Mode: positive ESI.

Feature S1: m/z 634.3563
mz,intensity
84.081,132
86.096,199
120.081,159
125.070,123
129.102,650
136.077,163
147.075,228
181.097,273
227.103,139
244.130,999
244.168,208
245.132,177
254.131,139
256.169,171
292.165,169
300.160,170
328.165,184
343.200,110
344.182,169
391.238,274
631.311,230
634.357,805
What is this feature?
C30H48N7O8+; most likely C30H47N7O8 as [M+H]+. No structure assigned. This scan alone may not settle the call. Elutes at 1.7 min.
Annotated peaks: m/z 84.081 C5H10N+; m/z 86.096 C5H12N+; m/z 120.081 C8H10N+; m/z 125.070 C6H9N2O+; m/z 129.102 C6H13N2O+; m/z 136.077 C8H10NO+; m/z 181.097 C9H13N2O2+; m/z 292.165 C15H22N3O3+; m/z 300.160 C18H22NO3+; m/z 328.165 C18H22N3O3+; m/z 391.238 C25H31N2O2+; m/z 634.357 precursor
Structure candidates for C30H47N7O8 [M+H]+, most likely first: CC(C)C(NC(=O)C(CCCCN)NC(=O)C(N)Cc1ccc(O)cc1)C(=O)N1CCCC1C(=O)NC(CCC(N)=O)C(=O)O (in silico): 11%; CC(C)C(NC(=O)C(Cc1ccc(O)cc1)NC(=O)C(N)CCCCN)C(=O)N1CCCC1C(=O)NC(CCC(N)=O)C(=O)O (in silico): 3%; not listed: 86%

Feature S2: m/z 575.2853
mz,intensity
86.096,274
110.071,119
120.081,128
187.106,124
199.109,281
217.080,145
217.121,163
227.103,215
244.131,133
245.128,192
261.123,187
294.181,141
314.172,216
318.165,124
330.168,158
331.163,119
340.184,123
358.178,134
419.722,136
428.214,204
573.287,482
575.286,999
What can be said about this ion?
Fragments with one fitting formula: 120.081 C8H10N+, 110.071 C5H8N3+, 86.096 C5H12N+. Elutes at 1.7 min.

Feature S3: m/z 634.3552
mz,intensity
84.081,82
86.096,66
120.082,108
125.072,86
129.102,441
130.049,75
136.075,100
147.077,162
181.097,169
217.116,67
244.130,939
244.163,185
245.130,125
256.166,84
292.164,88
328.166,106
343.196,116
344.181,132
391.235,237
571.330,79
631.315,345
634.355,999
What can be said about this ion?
C30H48N7O8+; most likely C30H47N7O8 as [M+H]+. No structure assigned. This scan alone may not settle the call. Elutes at 1.6 min.
Annotated peaks: m/z 84.081 C5H10N+; m/z 86.096 C5H12N+; m/z 120.082 C8H10N+; m/z 125.072 C6H9N2O+; m/z 129.102 C6H13N2O+; m/z 130.049 C5H8NO3+; m/z 136.075 C6H8N4+•; m/z 147.077 C5H11N2O3+; m/z 181.097 C9H13N2O2+; m/z 245.130 C14H17N2O2+; m/z 256.166 C12H22N3O3+; m/z 328.166 C18H22N3O3+; m/z 634.355 precursor
Structure candidates for C30H47N7O8 [M+H]+, most likely first: CC(C)C(NC(=O)C(CCCCN)NC(=O)C(N)Cc1ccc(O)cc1)C(=O)N1CCCC1C(=O)NC(CCC(N)=O)C(=O)O (in silico): 10%; CC(C)C(NC(=O)C(Cc1ccc(O)cc1)NC(=O)C(N)CCCCN)C(=O)N1CCCC1C(=O)NC(CCC(N)=O)C(=O)O (in silico): 3%; not listed: 87%

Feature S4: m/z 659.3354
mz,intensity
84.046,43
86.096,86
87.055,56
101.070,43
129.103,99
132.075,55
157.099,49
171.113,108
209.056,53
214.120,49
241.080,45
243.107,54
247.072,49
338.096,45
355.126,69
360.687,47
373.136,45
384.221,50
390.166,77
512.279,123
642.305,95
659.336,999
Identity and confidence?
C27H47N8O11+; most likely C27H46N8O11 as [M+H]+. No structure assigned. This scan alone may not settle the call. Elutes at 1.7 min.
Annotated peaks: m/z 86.096 C5H12N+; m/z 87.055 C3H7N2O+; m/z 101.070 C4H9N2O+; m/z 129.103 C6H13N2O+; m/z 171.113 C8H15N2O2+; m/z 373.136 C14H21N4O8+; m/z 390.166 C19H24N3O6+; m/z 512.279 C21H42N3O11+; m/z 659.336 precursor

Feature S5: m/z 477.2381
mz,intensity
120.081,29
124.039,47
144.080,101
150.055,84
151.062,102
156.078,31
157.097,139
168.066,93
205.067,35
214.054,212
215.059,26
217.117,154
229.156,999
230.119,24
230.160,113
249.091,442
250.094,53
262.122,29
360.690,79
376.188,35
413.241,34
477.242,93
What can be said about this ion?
C20H37N4O7S+; most likely C20H36N4O7S as [M+H]+. No structure assigned. Elutes at 1.6 min.
Annotated peaks: m/z 124.039 C6H6NO2+; m/z 144.080 C10H10N+; m/z 150.055 C8H8NO2+; m/z 151.062 C6H7N4O+; m/z 157.097 C7H13N2O2+; m/z 168.066 C8H10NO3+; m/z 214.054 C9H12NO3S+; m/z 229.156 C11H21N2O3+; m/z 477.242 precursor
Structure candidates for C20H36N4O7S [M+H]+, most likely first: CCC(C)C(NC(=O)C1CCCN1C(=O)C(CCS(C)=O)NC(=O)C(N)C(C)O)C(=O)O (in silico): 8%; CC(C)CC(NC(=O)C1CCCN1C(=O)C(CCS(C)=O)NC(=O)C(N)C(C)O)C(=O)O (in silico): 3%; not listed: 89%

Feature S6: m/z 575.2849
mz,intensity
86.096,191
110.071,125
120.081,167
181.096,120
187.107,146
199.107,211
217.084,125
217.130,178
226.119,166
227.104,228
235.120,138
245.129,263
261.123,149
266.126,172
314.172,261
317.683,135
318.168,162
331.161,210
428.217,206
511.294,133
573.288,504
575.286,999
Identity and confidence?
Composition C27H39N6O8+; not identified further. This scan alone may not settle the call. Elutes at 1.7 min.
Annotated peaks: m/z 86.096 C5H12N+; m/z 110.071 C5H8N3+; m/z 120.081 C8H10N+; m/z 181.096 C9H13N2O2+; m/z 187.107 C8H15N2O3+; m/z 199.107 C9H15N2O3+; m/z 217.084 C9H9N6O+; m/z 217.130 C8H17N4O3+; m/z 226.119 C10H16N3O3+; m/z 235.120 C11H15N4O2+; m/z 245.129 C14H17N2O2+; m/z 261.123 C14H17N2O3+; m/z 266.126 C11H16N5O3+; m/z 314.172 C14H24N3O5+; m/z 331.161 C13H23N4O6+; m/z 575.286 precursor

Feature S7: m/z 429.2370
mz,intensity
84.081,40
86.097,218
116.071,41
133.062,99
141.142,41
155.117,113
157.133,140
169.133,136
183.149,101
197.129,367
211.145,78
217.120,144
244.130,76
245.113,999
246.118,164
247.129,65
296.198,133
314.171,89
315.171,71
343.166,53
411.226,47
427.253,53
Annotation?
C19H33N4O7+; most likely C19H32N4O7 as [M+H]+. No structure assigned. This scan alone may not settle the call. Elutes at 1.7 min.
Annotated peaks: m/z 84.081 C5H10N+; m/z 86.097 C5H12N+; m/z 116.071 C5H10NO2+; m/z 133.062 C4H9N2O3+; m/z 155.117 C8H15N2O+; m/z 169.133 C9H17N2O+; m/z 183.149 C10H19N2O+; m/z 197.129 C10H17N2O2+; m/z 211.145 C11H19N2O2+; m/z 217.120 C9H17N2O4+; m/z 245.113 C10H17N2O5+; m/z 247.129 C10H19N2O5+; m/z 296.198 C15H26N3O3+; m/z 314.171 C14H24N3O5+; m/z 315.171 C18H23N2O3+; m/z 411.226 C19H31N4O6+ (H2O lost)
Structure candidates for C19H32N4O7 [M+H]+, most likely first: CCC(C)C(NC(=O)C(C)N)C(=O)N1CCCC1C(=O)NC(CCC(=O)O)C(=O)O (in silico): 7%; CC(C)CC(NC(=O)C(C)N)C(=O)N1CCCC1C(=O)NC(CCC(=O)O)C(=O)O (in silico): 3%; not listed: 90%

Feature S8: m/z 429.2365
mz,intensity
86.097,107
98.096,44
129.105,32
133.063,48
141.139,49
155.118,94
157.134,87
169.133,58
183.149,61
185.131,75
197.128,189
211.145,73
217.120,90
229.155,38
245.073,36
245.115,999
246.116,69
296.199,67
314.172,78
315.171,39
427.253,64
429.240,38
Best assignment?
C19H33N4O7+; most likely C19H32N4O7 as [M+H]+. No structure assigned. Class: Polypeptides. This scan alone may not settle the call. Elutes at 1.6 min.
Annotated peaks: m/z 86.097 C5H12N+; m/z 98.096 C6H12N+; m/z 141.139 C8H17N2+; m/z 155.118 C8H15N2O+; m/z 157.134 C8H17N2O+; m/z 169.133 C9H17N2O+; m/z 183.149 C10H19N2O+; m/z 197.128 C10H17N2O2+; m/z 211.145 C11H19N2O2+; m/z 217.120 C9H17N2O4+; m/z 245.115 C10H17N2O5+; m/z 314.172 C14H24N3O5+
Structure candidates for C19H32N4O7 [M+H]+, most likely first: CCC(C)C(NC(=O)C(C)N)C(=O)N1CCCC1C(=O)NC(CCC(=O)O)C(=O)O (in silico): 8%; CC(C)CC(NC(=O)C(C)N)C(=O)N1CCCC1C(=O)NC(CCC(=O)O)C(=O)O (in silico): 3%; not listed: 89%

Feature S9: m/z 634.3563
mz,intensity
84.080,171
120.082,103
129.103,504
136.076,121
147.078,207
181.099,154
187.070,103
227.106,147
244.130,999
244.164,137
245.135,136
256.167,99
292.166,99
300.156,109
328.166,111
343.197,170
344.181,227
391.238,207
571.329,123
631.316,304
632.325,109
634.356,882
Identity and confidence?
C30H48N7O8+; most likely C30H47N7O8 as [M+H]+. No structure assigned. This scan alone may not settle the call. Elutes at 1.6 min.
Annotated peaks: m/z 84.080 C5H10N+; m/z 120.082 C8H10N+; m/z 129.103 C6H13N2O+; m/z 136.076 C8H10NO+; m/z 187.070 C5H9N5O3+•; m/z 227.106 C15H15O2+; m/z 292.166 C15H22N3O3+; m/z 328.166 C18H22N3O3+; m/z 343.197 C15H27N4O5+; m/z 391.238 C25H31N2O2+; m/z 571.329 C25H45N7O8+•; m/z 634.356 precursor
Structure candidates for C30H47N7O8 [M+H]+, most likely first: CC(C)C(NC(=O)C(CCCCN)NC(=O)C(N)Cc1ccc(O)cc1)C(=O)N1CCCC1C(=O)NC(CCC(N)=O)C(=O)O (in silico): 11%; CC(C)C(NC(=O)C(Cc1ccc(O)cc1)NC(=O)C(N)CCCCN)C(=O)N1CCCC1C(=O)NC(CCC(N)=O)C(=O)O (in silico): 3%; not listed: 86%

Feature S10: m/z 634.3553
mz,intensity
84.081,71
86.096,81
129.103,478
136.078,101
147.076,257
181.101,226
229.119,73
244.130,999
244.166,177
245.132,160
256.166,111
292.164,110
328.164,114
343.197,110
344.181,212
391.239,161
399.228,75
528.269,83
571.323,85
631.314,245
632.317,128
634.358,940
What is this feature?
C30H48N7O8+; most likely C30H47N7O8 as [M+H]+. No structure assigned. This scan alone may not settle the call. Elutes at 1.6 min.
Annotated peaks: m/z 84.081 C5H10N+; m/z 86.096 C5H12N+; m/z 129.103 C6H13N2O+; m/z 147.076 C5H11N2O3+; m/z 181.101 C14H13+; m/z 244.166 C11H22N3O3+; m/z 256.166 C12H22N3O3+; m/z 343.197 C15H27N4O5+; m/z 391.239 C25H31N2O2+; m/z 399.228 C23H31N2O4+; m/z 528.269 C28H38N3O7+; m/z 571.323 C29H43N6O6+ (CH5NO2 lost); m/z 634.358 precursor
Structure candidates for C30H47N7O8 [M+H]+, most likely first: CC(C)C(NC(=O)C(CCCCN)NC(=O)C(N)Cc1ccc(O)cc1)C(=O)N1CCCC1C(=O)NC(CCC(N)=O)C(=O)O (in silico): 10%; CC(C)C(NC(=O)C(Cc1ccc(O)cc1)NC(=O)C(N)CCCCN)C(=O)N1CCCC1C(=O)NC(CCC(N)=O)C(=O)O (in silico): 3%; not listed: 87%

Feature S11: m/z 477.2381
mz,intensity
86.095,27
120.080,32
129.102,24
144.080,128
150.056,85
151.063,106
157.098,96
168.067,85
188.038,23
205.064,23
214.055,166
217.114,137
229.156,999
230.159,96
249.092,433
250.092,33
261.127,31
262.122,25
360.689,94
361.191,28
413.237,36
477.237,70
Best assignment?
C20H37N4O7S+; most likely C20H36N4O7S as [M+H]+. No structure assigned. Class: Polypeptides. This scan alone may not settle the call. Elutes at 1.6 min.
Annotated peaks: m/z 144.080 C10H10N+; m/z 150.056 C8H8NO2+; m/z 151.063 C8H9NO2+•; m/z 157.098 C7H13N2O2+; m/z 168.067 C8H10NO3+; m/z 229.156 C11H21N2O3+; m/z 477.237 precursor
Structure candidates for C20H36N4O7S [M+H]+, most likely first: CCC(C)C(NC(=O)C1CCCN1C(=O)C(CCS(C)=O)NC(=O)C(N)C(C)O)C(=O)O (in silico): 7%; CC(C)CC(NC(=O)C1CCCN1C(=O)C(CCS(C)=O)NC(=O)C(N)C(C)O)C(=O)O (in silico): 3%; not listed: 90%

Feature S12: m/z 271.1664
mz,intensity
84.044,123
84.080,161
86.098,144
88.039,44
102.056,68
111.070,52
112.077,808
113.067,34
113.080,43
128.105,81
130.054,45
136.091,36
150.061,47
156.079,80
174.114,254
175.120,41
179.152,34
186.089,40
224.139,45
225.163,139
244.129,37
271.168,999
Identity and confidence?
Fragments with one fitting formula: 112.077 C6H10NO+, 102.056 C4H8NO2+, 88.039 C3H6NO2+, 84.080 C5H10N+, 84.044 C4H6NO+. Elutes at 1.7 min.

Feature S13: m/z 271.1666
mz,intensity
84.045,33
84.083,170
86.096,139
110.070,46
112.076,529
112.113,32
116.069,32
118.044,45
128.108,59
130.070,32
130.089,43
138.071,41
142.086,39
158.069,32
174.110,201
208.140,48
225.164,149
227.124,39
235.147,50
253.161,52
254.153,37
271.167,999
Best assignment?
Tentative composition C13H23N2O4+. Elutes at 1.7 min.
Annotated peaks: m/z 84.045 C4H6NO+; m/z 86.096 C5H12N+; m/z 112.076 C6H10NO+; m/z 112.113 C7H14N+; m/z 128.108 C7H14NO+; m/z 142.086 C7H12NO2+; m/z 271.167 precursor

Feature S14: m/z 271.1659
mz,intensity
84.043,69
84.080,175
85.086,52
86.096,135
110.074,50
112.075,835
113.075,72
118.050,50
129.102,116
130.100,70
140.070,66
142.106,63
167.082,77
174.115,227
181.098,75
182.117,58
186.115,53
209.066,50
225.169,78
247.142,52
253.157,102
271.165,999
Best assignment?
Composition C13H23N2O4+; not identified further. This scan alone may not settle the call. Elutes at 1.7 min.

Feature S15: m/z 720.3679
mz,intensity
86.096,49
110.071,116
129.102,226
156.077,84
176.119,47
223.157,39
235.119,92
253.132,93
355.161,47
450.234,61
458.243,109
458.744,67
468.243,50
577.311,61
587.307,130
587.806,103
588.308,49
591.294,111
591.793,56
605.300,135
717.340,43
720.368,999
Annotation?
C32H50N9O10+; most likely C32H49N9O10 as [M+H]+. No structure assigned. This scan alone may not settle the call. Elutes at 1.6 min.
Annotated peaks: m/z 86.096 C5H12N+; m/z 110.071 C5H8N3+; m/z 129.102 C6H13N2O+; m/z 156.077 C6H10N3O2+; m/z 176.119 C10H14N3+; m/z 458.243 C23H32N5O5+; m/z 720.368 precursor

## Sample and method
Source: Escherichia coli
Mass spectrometer: maXis 4G
Preparation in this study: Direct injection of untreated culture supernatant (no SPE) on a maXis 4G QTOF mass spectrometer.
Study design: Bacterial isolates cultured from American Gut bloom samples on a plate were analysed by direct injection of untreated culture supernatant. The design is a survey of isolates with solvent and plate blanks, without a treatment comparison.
Sample: method: direct injection, maXis 4G; material: culture supernatant; extract: untreated, no SPE; setting: American Gut bloom isolates
Study: AMG Bloom Attack untreated supernatant
Tags: bloom, bacteria, cultures
